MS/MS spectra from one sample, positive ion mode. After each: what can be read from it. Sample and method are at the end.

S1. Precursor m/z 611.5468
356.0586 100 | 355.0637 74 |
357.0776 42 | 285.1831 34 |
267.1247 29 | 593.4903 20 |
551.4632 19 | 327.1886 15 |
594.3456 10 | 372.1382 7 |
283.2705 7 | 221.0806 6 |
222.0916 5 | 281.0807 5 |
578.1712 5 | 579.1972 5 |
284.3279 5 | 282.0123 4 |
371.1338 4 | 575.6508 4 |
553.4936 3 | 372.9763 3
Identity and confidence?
Likely siloxane background ion. This scan alone may not settle the call. Confidence 0.93. Elutes at 3993 s.

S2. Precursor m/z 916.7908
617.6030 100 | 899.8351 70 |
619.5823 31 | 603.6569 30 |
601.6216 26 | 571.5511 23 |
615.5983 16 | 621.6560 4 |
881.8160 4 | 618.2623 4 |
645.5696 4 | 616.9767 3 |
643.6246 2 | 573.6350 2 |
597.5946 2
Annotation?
Ion formula C57H106NO7+; adduct and structure open. This scan alone may not settle the call. Elutes at 3995 s.

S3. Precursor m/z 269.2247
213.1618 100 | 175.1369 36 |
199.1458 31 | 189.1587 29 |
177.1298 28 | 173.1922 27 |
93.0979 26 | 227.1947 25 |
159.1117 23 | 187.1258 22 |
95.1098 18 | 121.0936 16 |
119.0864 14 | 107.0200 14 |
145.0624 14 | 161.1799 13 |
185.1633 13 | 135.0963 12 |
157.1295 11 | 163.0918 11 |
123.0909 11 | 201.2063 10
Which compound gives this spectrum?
Best ion formula, uncertain: C20H29+. Some main peaks are unassigned, so the spectrum may be mixed. Elutes at 3998 s.

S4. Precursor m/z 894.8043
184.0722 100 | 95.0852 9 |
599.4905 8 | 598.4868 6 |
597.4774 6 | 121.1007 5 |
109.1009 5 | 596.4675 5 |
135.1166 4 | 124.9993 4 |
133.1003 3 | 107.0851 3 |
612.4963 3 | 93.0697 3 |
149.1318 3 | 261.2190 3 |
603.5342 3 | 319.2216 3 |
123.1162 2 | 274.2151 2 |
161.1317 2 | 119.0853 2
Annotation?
Small ions: 121.1007 C9H13+, 109.1009 C8H13+, 95.0852 C7H11+. Formula: undetermined. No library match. Elutes at 4002 s.

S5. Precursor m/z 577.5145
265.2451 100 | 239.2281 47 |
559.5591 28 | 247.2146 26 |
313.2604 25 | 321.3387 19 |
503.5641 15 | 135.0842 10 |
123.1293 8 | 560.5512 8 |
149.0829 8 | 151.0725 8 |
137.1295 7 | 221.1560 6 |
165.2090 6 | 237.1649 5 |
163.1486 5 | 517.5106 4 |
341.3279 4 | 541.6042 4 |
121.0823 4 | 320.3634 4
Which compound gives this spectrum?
Ion formula C37H69O4+; adduct and structure open. This scan alone may not settle the call. Some main peaks are unassigned, so the spectrum may be mixed. Elutes at 4009 s.

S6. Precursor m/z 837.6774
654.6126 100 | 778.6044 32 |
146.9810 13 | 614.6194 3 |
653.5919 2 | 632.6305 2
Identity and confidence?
Likely the lipid SM 42:1;O2 (C47H95N2O6P, [M+Na]+). Confidence 0.83. Elutes at 4026 s.
Peaks: m/z 778.6044 C44H86NNaO6P+ | m/z 146.9810 C2H5NaO4P+

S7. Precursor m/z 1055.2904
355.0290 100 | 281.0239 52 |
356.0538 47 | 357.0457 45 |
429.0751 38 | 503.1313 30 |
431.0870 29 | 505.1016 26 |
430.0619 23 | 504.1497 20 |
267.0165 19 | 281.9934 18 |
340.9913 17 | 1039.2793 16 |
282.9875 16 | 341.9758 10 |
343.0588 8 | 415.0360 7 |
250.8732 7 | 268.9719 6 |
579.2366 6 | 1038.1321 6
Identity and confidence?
Likely siloxane background ion. This scan alone may not settle the call. Confidence 0.93. Elutes at 4039 s.

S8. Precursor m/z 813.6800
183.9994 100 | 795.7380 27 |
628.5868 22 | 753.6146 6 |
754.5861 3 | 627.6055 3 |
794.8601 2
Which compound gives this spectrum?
Tentatively the lipid SM 42:2;O2 (C47H93N2O6P, [M+H]+). This scan alone may not settle the call. Confidence 0.65. Elutes at 4040 s.
Peaks: m/z 753.6146 C45H86O6P+ | m/z 183.9994 C3H7NO6P+

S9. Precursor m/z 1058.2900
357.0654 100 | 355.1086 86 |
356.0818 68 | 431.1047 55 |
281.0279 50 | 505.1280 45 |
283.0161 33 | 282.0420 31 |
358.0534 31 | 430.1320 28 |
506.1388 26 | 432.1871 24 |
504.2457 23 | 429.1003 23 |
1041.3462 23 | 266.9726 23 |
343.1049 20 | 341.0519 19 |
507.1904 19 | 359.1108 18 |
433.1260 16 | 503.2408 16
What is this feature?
Likely siloxane background ion. This scan alone may not settle the call. Confidence 0.93. Elutes at 4044 s.

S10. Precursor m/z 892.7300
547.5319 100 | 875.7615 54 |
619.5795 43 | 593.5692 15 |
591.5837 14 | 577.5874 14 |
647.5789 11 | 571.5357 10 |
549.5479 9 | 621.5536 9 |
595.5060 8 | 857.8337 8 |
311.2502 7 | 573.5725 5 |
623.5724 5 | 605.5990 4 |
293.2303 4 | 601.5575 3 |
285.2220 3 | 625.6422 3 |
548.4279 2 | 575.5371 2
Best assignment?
Ion formula C57H98NO6+; adduct and structure open. Class: Glycerolipids. This scan alone may not settle the call. Confidence 0.98. Elutes at 4056 s.
Peaks: m/z 623.5724 C43H75O2+ | m/z 619.5795 C44H75O+ | m/z 605.5990 C44H77+ | m/z 595.5060 C40H67O3+ | m/z 591.5837 C43H75+ | m/z 577.5874 C39H77O2+

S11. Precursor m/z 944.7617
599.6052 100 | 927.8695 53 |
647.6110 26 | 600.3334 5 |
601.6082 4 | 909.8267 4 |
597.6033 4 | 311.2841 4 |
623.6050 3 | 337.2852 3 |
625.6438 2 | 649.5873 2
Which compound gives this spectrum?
Ion formula C61H102NO6+; adduct and structure open. This scan alone may not settle the call. Elutes at 4056 s.

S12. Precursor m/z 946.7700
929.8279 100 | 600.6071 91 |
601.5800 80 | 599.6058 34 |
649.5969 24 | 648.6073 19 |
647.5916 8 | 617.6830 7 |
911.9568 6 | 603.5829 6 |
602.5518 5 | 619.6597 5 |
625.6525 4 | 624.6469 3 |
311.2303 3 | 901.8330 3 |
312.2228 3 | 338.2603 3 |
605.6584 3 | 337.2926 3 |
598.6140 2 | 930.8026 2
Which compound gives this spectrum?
Best ion formula, uncertain: C61H102NO6+. What was isolated is the M+2 isotope of that ion. Elutes at 4062 s.

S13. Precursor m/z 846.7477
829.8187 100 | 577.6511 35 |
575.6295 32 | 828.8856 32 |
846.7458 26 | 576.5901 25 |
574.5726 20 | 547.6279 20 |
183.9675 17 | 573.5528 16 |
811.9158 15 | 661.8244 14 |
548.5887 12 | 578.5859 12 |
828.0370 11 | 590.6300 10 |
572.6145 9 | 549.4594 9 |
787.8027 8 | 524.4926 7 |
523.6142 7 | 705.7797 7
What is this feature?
Best ion formula, uncertain: C53H100NO6+. This scan alone may not settle the call. Elutes at 4064 s.

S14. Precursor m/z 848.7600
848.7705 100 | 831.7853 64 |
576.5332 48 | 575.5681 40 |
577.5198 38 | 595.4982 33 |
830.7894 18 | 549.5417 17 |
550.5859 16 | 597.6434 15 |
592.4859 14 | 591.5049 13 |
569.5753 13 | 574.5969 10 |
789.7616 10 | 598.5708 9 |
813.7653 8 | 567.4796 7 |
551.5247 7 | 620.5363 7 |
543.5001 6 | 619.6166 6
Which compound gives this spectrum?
Best ion formula, uncertain: C53H100NO6+. What was isolated is the M+2 isotope of that ion. Elutes at 4071 s.

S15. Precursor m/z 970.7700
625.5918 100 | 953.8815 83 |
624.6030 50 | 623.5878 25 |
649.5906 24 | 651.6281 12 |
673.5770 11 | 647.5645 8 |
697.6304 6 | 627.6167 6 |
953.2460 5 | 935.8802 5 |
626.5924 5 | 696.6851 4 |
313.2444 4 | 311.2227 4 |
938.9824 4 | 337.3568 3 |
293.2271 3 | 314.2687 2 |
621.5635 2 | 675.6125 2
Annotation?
Ion formula C63H102NO6+; adduct and structure open. What was isolated is the M+2 isotope of that ion. Elutes at 4077 s.

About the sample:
Source: Mus musculus
Mass spectrometer: LTQ Orbitrap Velos
Method: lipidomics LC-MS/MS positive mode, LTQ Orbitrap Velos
Time: 2 days
Material: lung
Study: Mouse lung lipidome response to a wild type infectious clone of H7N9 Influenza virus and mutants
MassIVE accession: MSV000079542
